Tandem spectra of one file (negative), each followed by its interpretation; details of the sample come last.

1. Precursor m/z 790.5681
329.2487:100 = C22H33O2-, 281.2487:78 = C18H33O2-, 241.2171:35 = C15H29O2-, 730.5394:24, 255.2332:19 = C16H31O2-, 267.2335:15 = C17H31O2-,
227.2017:10 = C14H27O2-, 478.2942:9, 285.2585:8 = C21H33-, 253.2170:7 = C16H29O2-, 140.0108:5, 288.2930:5,
295.2643:4 = C19H35O2-, 289.2961:4
Annotation: Best ion formula, uncertain: C42H80NO12-. This ion alone may not settle the call. Estimated probability 0.89. The spectrum may be mixed. Retention 529 s. Collision energy 25.

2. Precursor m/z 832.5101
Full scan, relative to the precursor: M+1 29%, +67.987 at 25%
303.2332:100 = C20H31O2-, 281.2478:37 = C18H33O2-, 764.5231:29, 112.9840:28, 259.2437:13 = C19H31-, 305.3243:10,
170.0560:9, 157.8986:8, 344.8156:8
Annotation: Probably PE 38:5, C43H76NO8P, as [M-H+HCOONa]-. This ion alone may not settle the call. Estimated probability 0.85. Retention 530 s. Collision energy 25.

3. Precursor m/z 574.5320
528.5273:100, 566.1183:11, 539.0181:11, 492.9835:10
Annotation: Likely inorganic or metal-containing ion. Estimated probability 0.65. Retention 531 s. Collision energy 25.

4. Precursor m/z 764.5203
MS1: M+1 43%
303.2332:100 = C20H31O2-, 281.2487:46 = C18H33O2-, 241.2170:28 = C15H29O2-, 255.2331:22 = C16H31O2-, 704.5225:17, 764.5223:16 = C43H75NO8P- (precursor),
259.2439:9 = C19H31-, 478.2932:8 = C23H45NO7P-, 329.2477:5 = C22H33O2-
Annotation: Likely formula C43H76NO8P ([M-H]-, ion C43H75NO8P-). Likely class: Glycerophospholipids. Estimated probability 0.90. Retention 532 s. Collision energy 25.

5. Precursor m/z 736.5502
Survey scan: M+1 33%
227.2012:100 = C14H27O2-, 287.2863:55, 676.5267:43 = C37H75NO7P-, 241.2171:16 = C15H29O2-, 255.2328:6 = C16H31O2-, 466.3293:6 = C23H49NO6P-
Annotation: Tentatively the lipid PC O-30:0 (C38H78NO7P, [M+HCOO]-). Estimated probability 0.68. Retention 533 s. Collision energy 25.

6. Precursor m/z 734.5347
227.2010:100 = C14H27O2-, 301.2174:49 = C20H29O2-, 674.5120:36 = C37H73NO7P-, 315.2322:16 = C21H31O2-, 450.2964:13, 257.2279:10 = C19H29-,
303.2331:7 = C20H31O2-, 135.8641:7
Annotation: Tentatively the lipid PC O-30:1 (C38H76NO7P, [M+HCOO]-). Estimated probability 0.51. Retention 533 s. Collision energy 25.

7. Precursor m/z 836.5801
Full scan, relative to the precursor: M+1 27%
329.2491:100 = C22H33O2-, 776.5603:85 = C45H79NO7P-, 303.2329:85 = C20H31O2-, 327.2327:35 = C22H31O2-, 283.2651:30 = C18H35O2-, 464.3147:18 = C23H47NO6P-,
419.2571:18 = C21H40O6P-, 152.9947:15, 283.2387:12, 466.3316:12 = C30H44NO3-, 85.0510:10, 107.0468:9,
535.5208:9, 437.2721:8
Annotation: Tentatively the lipid PC O-38:6 (C46H82NO7P, [M+HCOO]-). Estimated probability 0.52. Retention 538 s. Collision energy 25.

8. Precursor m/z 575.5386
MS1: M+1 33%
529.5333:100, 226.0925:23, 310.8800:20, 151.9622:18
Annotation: Likely inorganic or metal-containing ion. Estimated probability 0.65. Retention 545 s. Collision energy 25.

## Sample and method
Instrument: Thermo Q Exactive Orbitrap
Preparation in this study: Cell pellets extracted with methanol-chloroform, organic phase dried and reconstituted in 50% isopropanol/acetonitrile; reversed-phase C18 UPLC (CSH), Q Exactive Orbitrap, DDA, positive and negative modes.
This injection: method: negative ion mode; run type: pooled QC; chromatography: Reversed phase; ACQUITY UPLC CSH C18 (150 x 2.1mm,1.7um); material: Renal cancer cells (RCC4)
Dataset: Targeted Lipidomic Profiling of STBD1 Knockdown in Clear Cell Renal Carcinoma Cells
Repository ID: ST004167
